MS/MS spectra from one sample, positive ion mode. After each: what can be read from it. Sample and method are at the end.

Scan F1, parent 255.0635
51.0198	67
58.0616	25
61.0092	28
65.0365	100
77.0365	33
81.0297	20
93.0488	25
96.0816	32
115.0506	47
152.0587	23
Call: Best ion formula, uncertain: C15H11O4+. Much of the strong signal is not assigned to this ion. Eluted at 1.6 min.

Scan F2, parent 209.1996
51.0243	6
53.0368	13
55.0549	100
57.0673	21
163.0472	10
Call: C13H25N2+; most likely C13H24N2 as [M+H]+. No structure assigned. Eluted at 1.6 min.
Peak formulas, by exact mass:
  51.0243: C4H3+
  53.0368: C4H5+
  55.0549: C4H7+
Ranked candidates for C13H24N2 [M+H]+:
  CC=CC(=CN(N)CC1CC1)C(C)(C)C 11%
  not listed 89%

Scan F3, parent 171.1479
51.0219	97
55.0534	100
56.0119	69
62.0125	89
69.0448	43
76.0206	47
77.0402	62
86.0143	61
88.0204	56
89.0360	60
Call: The ion is C9H19N2O+. This scan alone may not settle the call. Eluted at 1.6 min.

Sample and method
Sample origin: Antarctic bacteria
MS platform: Agilent QTOF
Sample: medium: ISP4
Title: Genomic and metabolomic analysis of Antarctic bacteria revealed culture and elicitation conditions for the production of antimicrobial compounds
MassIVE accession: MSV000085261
